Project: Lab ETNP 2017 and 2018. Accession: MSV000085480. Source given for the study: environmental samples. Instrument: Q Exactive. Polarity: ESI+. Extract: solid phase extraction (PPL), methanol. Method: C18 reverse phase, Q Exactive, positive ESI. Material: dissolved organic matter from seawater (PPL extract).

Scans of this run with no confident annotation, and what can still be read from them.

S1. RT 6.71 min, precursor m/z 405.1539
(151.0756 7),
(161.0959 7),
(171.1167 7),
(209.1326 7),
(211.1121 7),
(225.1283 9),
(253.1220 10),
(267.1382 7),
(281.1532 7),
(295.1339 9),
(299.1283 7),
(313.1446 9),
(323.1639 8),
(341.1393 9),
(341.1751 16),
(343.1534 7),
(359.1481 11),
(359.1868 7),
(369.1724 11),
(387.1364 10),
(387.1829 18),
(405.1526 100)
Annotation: Likely metal adduct ion. Confidence 0.74.

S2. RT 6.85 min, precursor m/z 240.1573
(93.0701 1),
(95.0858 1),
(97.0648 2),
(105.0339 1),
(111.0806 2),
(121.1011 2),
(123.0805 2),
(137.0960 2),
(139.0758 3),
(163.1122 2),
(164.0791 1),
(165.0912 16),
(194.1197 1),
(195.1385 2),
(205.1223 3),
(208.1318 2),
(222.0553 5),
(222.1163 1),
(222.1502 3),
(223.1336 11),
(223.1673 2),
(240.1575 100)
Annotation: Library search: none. Formula: undetermined. Precursor loses CH4O to 208.1318.

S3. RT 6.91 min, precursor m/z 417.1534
(107.0860 6) <C8H11+>,
(119.0858 9) <C9H11+>,
(157.1011 7) <C12H13+>,
(161.0962 6) <C11H13O+>,
(171.1172 5) <C13H15+>,
(173.1326 6) <C13H17+>,
(187.1125 5) <C13H15O+>,
(215.1073 6) <C14H15O2+>,
(253.1234 6) <C17H17O2+ (loss of C3H9NaO6)>,
(279.1392 7) <C19H19O2+ (loss of CH7NaO6)>,
(307.1707 7),
(325.1796 7),
(353.1398 7),
(353.1763 9),
(355.1541 6),
(371.1463 7) <C19H24NaO6+ (loss of CH2O2)>,
(371.1864 9),
(381.1294 7),
(381.1713 9),
(399.1407 9) <C20H24NaO7+ (loss of H2O)>,
(399.1817 12),
(417.1522 100) <C20H26NaO8+ precursor>
Annotation: Tentative composition C20H26NaO8+. This ion alone may not settle the call. Confidence 0.53.
